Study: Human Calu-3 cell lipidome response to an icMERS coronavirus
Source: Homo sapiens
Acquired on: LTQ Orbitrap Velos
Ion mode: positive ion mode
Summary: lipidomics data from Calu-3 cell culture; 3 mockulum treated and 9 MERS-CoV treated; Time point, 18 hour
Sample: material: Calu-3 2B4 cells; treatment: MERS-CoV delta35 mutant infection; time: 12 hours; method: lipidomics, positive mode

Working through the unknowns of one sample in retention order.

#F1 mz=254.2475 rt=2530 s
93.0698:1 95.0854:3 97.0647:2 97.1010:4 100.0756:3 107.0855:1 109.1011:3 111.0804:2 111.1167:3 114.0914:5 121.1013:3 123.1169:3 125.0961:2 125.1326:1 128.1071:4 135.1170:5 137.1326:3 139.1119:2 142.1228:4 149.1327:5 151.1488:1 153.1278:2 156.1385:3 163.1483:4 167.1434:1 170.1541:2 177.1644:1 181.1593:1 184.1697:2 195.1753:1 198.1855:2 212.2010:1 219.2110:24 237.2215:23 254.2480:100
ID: A weak lead: FA 16:1 amide, C16H31NO, [M+H]+.
Peak assignments: 95.0854 = C7H11+; 97.0647 = C6H9O+; 97.1010 = C7H13+; 100.0756 = C5H10NO+; 107.0855 = C8H11+; 109.1011 = C8H13+; 111.0804 = C7H11O+; 111.1167 = C8H15+; 114.0914 = C6H12NO+; 121.1013 = C9H13+; 123.1169 = C9H15+; 125.0961 = C8H13O+; 125.1326 = C9H17+; 128.1071 = C7H14NO+; 135.1170 = C10H15+; 137.1326 = C10H17+; 139.1119 = C9H15O+; 142.1228 = C8H16NO+; 153.1278 = C10H17O+; 156.1385 = C9H18NO+ (C7H14 lost); 167.1434 = C11H19O+ (C5H13N lost); 170.1541 = C10H20NO+ (C6H12 lost); 177.1644 = C13H21+ (C3H11NO lost); 181.1593 = C12H21O+ (C4H11N lost); 184.1697 = C11H22NO+ (C5H10 lost); 198.1855 = C12H24NO+ (C4H8 lost); 219.2110 = C16H27+ (H2O + NH3 lost); 237.2215 = C16H29O+ (NH3 lost); 254.2480 = C16H32NO+ (precursor)

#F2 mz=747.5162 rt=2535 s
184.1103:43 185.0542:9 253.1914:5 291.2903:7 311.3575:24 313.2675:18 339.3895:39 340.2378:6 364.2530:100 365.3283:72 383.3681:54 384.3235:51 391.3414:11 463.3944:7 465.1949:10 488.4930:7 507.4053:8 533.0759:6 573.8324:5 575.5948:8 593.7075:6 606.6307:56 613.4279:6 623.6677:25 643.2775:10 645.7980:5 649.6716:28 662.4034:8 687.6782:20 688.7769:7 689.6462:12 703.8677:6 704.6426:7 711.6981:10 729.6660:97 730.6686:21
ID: Tentative composition C40H76O10P+. This ion alone may not settle the call.

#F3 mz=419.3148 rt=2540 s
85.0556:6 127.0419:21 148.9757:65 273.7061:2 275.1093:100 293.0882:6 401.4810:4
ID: Tentative composition C26H43O4+. This scan alone may not settle the call. Some main peaks are unassigned, so the spectrum may be mixed.

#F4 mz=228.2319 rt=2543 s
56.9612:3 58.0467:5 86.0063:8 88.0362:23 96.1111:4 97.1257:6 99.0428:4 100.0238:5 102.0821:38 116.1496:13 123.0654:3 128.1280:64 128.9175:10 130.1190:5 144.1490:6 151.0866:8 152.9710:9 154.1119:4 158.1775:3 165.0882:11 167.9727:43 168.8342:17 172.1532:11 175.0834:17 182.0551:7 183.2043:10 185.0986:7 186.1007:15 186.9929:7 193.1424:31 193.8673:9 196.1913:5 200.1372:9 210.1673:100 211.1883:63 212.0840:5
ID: Tentative composition C14H30NO+. This scan alone may not settle the call. Some main peaks are unassigned, so the spectrum may be mixed.

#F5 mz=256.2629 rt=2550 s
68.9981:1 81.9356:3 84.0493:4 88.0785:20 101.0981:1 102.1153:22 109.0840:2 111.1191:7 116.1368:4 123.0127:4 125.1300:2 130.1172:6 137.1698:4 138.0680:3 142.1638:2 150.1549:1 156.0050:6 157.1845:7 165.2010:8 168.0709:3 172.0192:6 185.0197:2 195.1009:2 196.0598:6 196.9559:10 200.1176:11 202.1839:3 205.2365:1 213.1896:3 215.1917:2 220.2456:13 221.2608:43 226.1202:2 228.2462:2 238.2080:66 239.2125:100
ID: Tentative composition C16H34NO+. Some main peaks are unassigned, so the spectrum may be mixed.

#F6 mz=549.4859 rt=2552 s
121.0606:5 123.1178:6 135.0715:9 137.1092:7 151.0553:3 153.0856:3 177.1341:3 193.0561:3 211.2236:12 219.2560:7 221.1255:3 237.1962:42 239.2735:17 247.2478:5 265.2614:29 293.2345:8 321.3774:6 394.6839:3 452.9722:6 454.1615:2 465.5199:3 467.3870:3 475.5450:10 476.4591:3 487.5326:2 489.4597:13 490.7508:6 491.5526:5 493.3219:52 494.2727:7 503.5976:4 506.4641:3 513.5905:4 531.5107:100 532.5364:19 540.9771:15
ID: Composition C35H65O4+; not identified further. This scan alone may not settle the call.

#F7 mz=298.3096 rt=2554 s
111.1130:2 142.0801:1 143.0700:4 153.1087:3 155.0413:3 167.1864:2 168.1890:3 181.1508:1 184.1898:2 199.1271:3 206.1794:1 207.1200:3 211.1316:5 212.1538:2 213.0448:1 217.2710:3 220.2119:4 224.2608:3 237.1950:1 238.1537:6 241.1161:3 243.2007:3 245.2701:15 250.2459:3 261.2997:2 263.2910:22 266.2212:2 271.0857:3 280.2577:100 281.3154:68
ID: Tentative composition C19H40NO+. Some main peaks are unassigned, so the spectrum may be mixed.

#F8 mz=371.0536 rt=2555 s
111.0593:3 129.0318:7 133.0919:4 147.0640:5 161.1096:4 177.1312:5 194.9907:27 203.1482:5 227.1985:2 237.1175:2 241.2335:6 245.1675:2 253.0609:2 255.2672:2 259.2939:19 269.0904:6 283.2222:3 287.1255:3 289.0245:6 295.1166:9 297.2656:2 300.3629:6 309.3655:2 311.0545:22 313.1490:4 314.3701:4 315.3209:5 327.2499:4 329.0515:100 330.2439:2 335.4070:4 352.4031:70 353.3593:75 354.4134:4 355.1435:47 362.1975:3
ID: Reads as metal adduct ion. This scan alone may not settle the call.

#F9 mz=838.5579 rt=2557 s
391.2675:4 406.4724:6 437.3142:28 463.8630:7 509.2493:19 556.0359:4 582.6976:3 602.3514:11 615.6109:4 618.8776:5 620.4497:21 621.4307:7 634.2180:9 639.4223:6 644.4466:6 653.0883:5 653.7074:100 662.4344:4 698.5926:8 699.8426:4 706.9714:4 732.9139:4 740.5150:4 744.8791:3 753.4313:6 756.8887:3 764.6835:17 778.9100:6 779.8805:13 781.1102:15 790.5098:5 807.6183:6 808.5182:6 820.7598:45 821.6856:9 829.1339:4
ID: Tentative composition C46H81NO10P+. This scan alone may not settle the call. Some main peaks are unassigned, so the spectrum may be mixed.

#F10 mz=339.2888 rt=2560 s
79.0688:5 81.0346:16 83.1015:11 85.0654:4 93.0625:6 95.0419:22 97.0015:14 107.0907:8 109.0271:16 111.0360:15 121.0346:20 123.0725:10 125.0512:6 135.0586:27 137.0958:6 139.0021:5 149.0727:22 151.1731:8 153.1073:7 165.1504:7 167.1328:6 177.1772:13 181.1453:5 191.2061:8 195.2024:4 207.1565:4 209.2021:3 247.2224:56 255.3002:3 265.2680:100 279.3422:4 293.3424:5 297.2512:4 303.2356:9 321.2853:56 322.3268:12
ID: Composition C21H39O3+; not identified further. This scan alone may not settle the call. Some main peaks are unassigned, so the spectrum may be mixed.

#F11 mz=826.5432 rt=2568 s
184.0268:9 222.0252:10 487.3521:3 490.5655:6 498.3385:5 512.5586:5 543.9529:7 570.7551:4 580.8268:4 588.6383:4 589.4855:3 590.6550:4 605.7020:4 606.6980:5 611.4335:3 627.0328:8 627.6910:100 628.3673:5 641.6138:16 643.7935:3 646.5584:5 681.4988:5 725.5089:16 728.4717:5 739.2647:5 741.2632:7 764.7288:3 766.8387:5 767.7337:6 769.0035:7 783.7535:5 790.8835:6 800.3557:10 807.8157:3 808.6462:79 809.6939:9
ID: Tentative composition C41H81NO13P+. This ion alone may not settle the call. Some main peaks are unassigned, so the spectrum may be mixed.

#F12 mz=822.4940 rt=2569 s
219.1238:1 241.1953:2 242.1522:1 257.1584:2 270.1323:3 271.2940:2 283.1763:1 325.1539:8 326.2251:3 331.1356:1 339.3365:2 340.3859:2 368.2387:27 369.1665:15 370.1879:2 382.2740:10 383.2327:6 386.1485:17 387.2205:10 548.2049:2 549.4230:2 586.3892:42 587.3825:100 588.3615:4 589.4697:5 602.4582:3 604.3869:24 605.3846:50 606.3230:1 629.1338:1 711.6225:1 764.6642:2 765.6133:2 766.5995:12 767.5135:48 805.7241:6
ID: Tentative composition C44H72NO13+. This scan alone may not settle the call.
Peak assignments: 368.2387 = C27H30N+; 382.2740 = C25H36NO2+; 387.2205 = C26H29NO2+•; 586.3892 = C35H54O7+•; 587.3825 = C34H53NO7+•; 588.3615 = C26H54NO13+; 589.4697 = C33H65O8+; 604.3869 = C34H54NO8+

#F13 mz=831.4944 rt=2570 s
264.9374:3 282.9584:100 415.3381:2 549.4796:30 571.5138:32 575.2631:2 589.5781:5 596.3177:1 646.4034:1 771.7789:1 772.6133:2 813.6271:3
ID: Composition C41H77NaO13P+; not identified further. This scan alone may not settle the call.

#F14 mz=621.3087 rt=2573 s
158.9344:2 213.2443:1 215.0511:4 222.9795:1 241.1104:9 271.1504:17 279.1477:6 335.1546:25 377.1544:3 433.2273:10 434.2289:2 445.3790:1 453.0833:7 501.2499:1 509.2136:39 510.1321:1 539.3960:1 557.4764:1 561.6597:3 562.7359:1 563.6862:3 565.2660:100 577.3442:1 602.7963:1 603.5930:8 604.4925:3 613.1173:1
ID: Composition C33H51O7P2+; not identified further. This scan alone may not settle the call.

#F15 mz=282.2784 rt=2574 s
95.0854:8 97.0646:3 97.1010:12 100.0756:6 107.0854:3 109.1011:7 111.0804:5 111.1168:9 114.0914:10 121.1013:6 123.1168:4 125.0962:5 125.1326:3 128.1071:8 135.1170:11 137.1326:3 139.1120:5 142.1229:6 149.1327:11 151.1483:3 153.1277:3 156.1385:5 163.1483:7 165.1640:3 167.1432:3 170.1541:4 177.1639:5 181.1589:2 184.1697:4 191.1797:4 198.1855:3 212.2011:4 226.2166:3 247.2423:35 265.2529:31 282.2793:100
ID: A weak lead: FA 18:1 amide, C18H35NO, [M+H]+.
Peak assignments: 95.0854 = C7H11+; 97.0646 = C6H9O+; 97.1010 = C7H13+; 100.0756 = C5H10NO+; 107.0854 = C8H11+; 109.1011 = C8H13+; 111.0804 = C7H11O+; 111.1168 = C8H15+; 114.0914 = C6H12NO+; 121.1013 = C9H13+; 123.1168 = C9H15+; 125.0962 = C8H13O+; 125.1326 = C9H17+; 128.1071 = C7H14NO+; 135.1170 = C10H15+; 137.1326 = C10H17+; 139.1120 = C9H15O+; 142.1229 = C8H16NO+; 149.1327 = C11H17+; 151.1483 = C11H19+; 153.1277 = C10H17O+; 156.1385 = C9H18NO+; 165.1640 = C12H21+; 167.1432 = C11H19O+; 170.1541 = C10H20NO+; 181.1589 = C12H21O+; 184.1697 = C11H22NO+ (C7H14 lost); 198.1855 = C12H24NO+ (C6H12 lost); 212.2011 = C13H26NO+ (C5H10 lost); 226.2166 = C14H28NO+ (C4H8 lost); 247.2423 = C18H31+ (H2O + NH3 lost); 265.2529 = C18H33O+ (NH3 lost); 282.2793 = C18H36NO+ (precursor)

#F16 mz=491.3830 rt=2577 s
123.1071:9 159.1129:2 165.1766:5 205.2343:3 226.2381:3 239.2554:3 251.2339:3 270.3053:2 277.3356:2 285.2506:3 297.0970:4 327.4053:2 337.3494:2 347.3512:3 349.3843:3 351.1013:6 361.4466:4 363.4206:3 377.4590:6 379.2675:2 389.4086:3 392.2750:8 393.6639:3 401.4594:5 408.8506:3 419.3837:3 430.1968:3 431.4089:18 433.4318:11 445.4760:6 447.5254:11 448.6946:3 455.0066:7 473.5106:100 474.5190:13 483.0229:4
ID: Composition C29H51N2O4+; not identified further. This scan alone may not settle the call.
